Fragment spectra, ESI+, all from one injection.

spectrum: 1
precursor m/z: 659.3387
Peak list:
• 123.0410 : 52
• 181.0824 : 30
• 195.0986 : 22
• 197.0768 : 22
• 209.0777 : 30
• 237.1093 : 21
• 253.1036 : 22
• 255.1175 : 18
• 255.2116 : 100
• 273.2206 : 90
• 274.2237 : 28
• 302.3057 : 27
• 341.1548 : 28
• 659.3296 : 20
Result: C33H55O11S+; most likely C33H54O11S as [M+H]+. No structure assigned. A better scan would help confirm this. Retention 6.9 min.
Peaks: 273.2206 = C19H29O+

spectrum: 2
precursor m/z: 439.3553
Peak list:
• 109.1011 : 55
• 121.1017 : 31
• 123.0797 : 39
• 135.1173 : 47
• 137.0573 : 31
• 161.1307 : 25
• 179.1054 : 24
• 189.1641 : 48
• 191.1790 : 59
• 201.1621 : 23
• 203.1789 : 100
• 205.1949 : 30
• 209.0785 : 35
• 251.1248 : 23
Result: Ion formula probably C30H47O2+. Retention 8.3 min.
Peaks: 205.1949 = C15H25+; 203.1789 = C15H23+; 201.1621 = C15H21+; 191.1790 = C14H23+; 189.1641 = C14H21+; 179.1054 = C11H15O2+; 161.1307 = C12H17+; 135.1173 = C10H15+; 121.1017 = C9H13+; 109.1011 = C8H13+
Ranked candidates for C30H48O3 [M+H-H2O]+: Ursolic acid (Malol), CC1CC(C(=O)O)C2CCC3(C)C(=CCC4C5(C)CCC(O)C(C)(C)C5CCC43C)C2C1C, p=0.07; Ursolic acid, CC1CCC2(C(=O)O)CCC3(C)C(=CCC4C5(C)CCC(O)C(C)(C)C5CCC43C)C2C1C, p=0.06; Oleanolic acid, CC1(C)CCC2(C(=O)O)CCC3(C)C(=CCC4C5(C)CCC(O)C(C)(C)C5CCC43C)C2C1, p=0.06; Betulinic Acid, C=C(C)C1CCC2(C(=O)O)CCC3(C)C(CCC4C5(C)CCC(O)C(C)(C)C5CCC43C)C12, p=0.05; Dulcioic acid, CC1C(C(=O)O)CCC2(C)CCC3(C)C(=CCC4C5(C)CCC(O)C(C)(C)C5CCC43C)C12, p=0.04; something else, p=0.72

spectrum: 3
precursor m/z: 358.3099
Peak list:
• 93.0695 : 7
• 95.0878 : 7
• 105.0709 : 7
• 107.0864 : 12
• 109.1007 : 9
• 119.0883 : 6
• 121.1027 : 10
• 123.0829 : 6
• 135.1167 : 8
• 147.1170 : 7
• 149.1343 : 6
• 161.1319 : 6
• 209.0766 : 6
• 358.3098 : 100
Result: Ion formula probably C24H40NO+. A better scan would help confirm this. Retention 8.7 min.
Peaks: 358.3098 = C24H40NO+ (precursor); 161.1319 = C12H17+; 147.1170 = C11H15+; 135.1167 = C10H15+; 121.1027 = C9H13+; 109.1007 = C8H13+; 107.0864 = C8H11+; 105.0709 = C8H9+; 93.0695 = C7H9+

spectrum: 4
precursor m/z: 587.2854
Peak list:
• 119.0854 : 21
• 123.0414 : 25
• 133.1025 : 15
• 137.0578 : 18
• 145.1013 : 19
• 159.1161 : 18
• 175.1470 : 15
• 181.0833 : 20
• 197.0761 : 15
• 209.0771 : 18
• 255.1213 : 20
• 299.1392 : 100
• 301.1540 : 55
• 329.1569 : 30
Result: Ion formula probably C33H39N4O6+. A better scan would help confirm this. Retention 9.4 min.
Peaks: 301.1540 = C17H21N2O3+; 299.1392 = C17H19N2O3+; 209.0771 = C6H13N2O6+; 197.0761 = C5H13N2O6+; 181.0833 = C5H13N2O5+; 175.1470 = C13H19+; 159.1161 = C12H15+; 145.1013 = C11H13+; 133.1025 = C10H13+; 119.0854 = C9H11+
Ranked candidates for C33H38N4O6 [M+H]+: C=CC1=C(C)C(=O)NC1=Cc1[nH]c(Cc2[nH]c(CC3=NC(=O)C(CC)=C3C)c(C)c2CCC(=O)O)c(CCC(=O)O)c1C, p=0.27; something else, p=0.73

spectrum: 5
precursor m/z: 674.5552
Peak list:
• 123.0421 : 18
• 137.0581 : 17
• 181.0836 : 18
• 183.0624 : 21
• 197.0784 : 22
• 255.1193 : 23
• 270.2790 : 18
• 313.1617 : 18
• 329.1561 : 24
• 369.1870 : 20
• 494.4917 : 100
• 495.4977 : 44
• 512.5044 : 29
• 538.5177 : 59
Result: C38H76NO8+; most likely C38H75NO8 as [M+H]+. No structure assigned. Retention 9.8 min.
Peaks: 538.5177 = C34H68NO3+; 512.5044 = C32H66NO3+; 494.4917 = C32H64NO2+; 270.2790 = C17H36NO+

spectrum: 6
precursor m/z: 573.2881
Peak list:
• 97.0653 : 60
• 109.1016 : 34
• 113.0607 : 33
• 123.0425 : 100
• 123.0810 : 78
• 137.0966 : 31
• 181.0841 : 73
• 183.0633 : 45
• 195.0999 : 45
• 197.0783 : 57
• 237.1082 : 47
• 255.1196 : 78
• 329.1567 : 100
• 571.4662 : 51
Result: Fragments with one fitting formula: 109.1016 C8H13+. Candidate ion formulas, none certain: C26H46NaO12+ (score 0.10, explains 95%). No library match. Retention 10.0 min.

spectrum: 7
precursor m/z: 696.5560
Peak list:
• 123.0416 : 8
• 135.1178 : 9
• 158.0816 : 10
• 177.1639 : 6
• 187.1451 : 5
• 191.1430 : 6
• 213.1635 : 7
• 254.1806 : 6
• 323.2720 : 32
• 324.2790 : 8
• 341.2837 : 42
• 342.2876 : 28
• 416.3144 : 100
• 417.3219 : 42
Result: [M+H]+ of C44H73NO5; probably CCCCCC=CCC=CCCCCCCCC(=O)OC1CCC2(C)C(CCC3C2CCC2(C)C(C(C)CCC(=O)NCC(=O)O)CCC32)C1 or a near isomer. Likely class: Steroids and steroid derivatives. Retention 11.1 min.
Peaks: 416.3144 = C26H42NO3+; 341.2837 = C24H37O+; 323.2720 = C24H35+; 213.1635 = C16H21+; 191.1430 = C13H19O+; 177.1639 = C13H21+; 158.0816 = C7H12NO3+; 135.1178 = C10H15+
Ranked candidates for C44H73NO5 [M+H]+: CCCCCC=CCC=CCCCCCCCC(=O)OC1CCC2(C)C(CCC3C2CCC2(C)C(C(C)CCC(=O)NCC(=O)O)CCC32)C1, p=0.71; something else, p=0.29

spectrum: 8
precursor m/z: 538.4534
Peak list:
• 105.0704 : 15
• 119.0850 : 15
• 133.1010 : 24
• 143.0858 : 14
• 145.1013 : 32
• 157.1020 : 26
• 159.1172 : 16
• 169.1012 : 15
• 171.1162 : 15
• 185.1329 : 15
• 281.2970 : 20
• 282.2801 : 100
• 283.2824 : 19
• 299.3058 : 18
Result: Fragments with one fitting formula: 159.1172 C12H15+, 105.0704 C8H9+. Formula: undetermined. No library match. Retention 12.0 min.

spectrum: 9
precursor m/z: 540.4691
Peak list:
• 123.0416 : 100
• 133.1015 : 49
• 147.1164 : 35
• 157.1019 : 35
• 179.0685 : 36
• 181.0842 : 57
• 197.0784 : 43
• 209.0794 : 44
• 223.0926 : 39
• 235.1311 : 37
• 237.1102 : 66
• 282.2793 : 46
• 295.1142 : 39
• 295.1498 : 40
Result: Fragments with one fitting formula: 133.1015 C10H13+. Formula: undetermined. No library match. Retention 12.5 min.

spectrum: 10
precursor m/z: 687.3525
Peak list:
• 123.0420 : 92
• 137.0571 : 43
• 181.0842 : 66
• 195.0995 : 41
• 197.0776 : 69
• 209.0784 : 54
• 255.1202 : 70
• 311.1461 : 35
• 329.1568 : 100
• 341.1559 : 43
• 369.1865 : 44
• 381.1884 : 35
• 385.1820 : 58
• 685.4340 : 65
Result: Candidate ion formulas, none certain: C32H56NaO14+ (score 0.10, explains 94%). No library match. Retention 12.6 min.

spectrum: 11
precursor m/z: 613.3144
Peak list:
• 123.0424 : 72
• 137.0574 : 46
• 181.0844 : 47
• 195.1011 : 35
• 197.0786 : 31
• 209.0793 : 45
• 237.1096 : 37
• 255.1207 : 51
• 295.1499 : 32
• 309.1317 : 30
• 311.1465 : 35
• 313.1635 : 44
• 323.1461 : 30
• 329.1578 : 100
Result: Candidate ion formulas, none certain: C38H45O7+ (score 0.22, explains 90%). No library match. Retention 12.8 min.

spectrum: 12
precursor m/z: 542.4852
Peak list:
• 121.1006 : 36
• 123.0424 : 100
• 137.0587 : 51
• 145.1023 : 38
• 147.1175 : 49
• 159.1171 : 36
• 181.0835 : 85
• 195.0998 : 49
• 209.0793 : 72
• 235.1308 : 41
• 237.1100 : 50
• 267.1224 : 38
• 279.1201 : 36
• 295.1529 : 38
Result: Fragments with one fitting formula: 159.1171 C12H15+. Formula: undetermined. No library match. Retention 13.1 min.

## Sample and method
Study organism: Homo sapiens
Mass spectrometer: maXis
Method: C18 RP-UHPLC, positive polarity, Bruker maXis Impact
Extract: ethanol
Data set: CIAO C18-LC-MS/MS Positive Polarity
